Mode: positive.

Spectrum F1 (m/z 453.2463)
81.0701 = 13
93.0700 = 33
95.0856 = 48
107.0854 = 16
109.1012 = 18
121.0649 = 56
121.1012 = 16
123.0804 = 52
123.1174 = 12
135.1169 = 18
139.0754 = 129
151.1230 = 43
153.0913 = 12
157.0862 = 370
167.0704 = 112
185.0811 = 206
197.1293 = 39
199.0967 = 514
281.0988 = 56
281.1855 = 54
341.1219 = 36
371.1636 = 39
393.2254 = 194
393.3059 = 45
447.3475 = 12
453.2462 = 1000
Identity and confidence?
Precursor loses C2H4O2 to 393.2254. Low-mass fragments fit 157.0862 C8H13O3+, 151.1230 C9H15N2+, 123.0804 C8H11O+, 121.0649 C8H9O+, 95.0856 C7H11+, 93.0700 C7H9+. Ranked ion formulas (unconfirmed): C20H33N6O6+ 0.10. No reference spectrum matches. tR 10.6 min.

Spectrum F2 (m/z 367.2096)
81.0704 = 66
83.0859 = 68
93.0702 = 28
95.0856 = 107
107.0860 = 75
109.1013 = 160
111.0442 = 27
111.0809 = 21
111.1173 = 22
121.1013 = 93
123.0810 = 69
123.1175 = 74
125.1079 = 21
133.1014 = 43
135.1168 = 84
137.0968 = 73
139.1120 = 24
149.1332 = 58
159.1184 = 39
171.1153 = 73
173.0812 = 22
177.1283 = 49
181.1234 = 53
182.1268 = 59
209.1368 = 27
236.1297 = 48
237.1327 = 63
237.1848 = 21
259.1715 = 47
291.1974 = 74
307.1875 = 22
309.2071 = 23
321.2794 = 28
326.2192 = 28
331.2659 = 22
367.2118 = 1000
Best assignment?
Precursor loses C2H4O2 to 307.1875. Low-mass fragments fit 173.0812 C8H13O4+, 149.1332 C11H17+, 139.1120 C9H15O+, 137.0968 C9H13O+, 135.1168 C10H15+, 133.1014 C10H13+, 125.1079 C7H13N2+, 123.1175 C9H15+, 123.0810 C8H11O+, 121.1013 C9H13+, 111.1173 C8H15+, 111.0809 C7H11O+, 111.0442 C6H7O2+, 109.1013 C8H13+, 107.0860 C8H11+, 95.0856 C7H11+, 93.0702 C7H9+, 83.0859 C6H11+, 81.0704 C6H9+. Ranked ion formulas (unconfirmed): C18H32NaO6+ 0.11. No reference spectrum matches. tR 10.6 min.

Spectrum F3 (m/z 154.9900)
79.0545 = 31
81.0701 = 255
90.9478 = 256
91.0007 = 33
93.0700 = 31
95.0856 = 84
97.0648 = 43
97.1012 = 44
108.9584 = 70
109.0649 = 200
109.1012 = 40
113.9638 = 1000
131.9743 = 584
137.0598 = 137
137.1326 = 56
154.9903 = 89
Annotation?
Probably not a sample metabolite as such: iron adduct ion, FeC4H7N2O+. tR 10.5 min.

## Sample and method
Organism: Pseudo-nitzschia multiseries
Acquired on: Q-Exactive
This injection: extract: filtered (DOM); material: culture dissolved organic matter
Data set: Pseudonitzschia Metabolomes
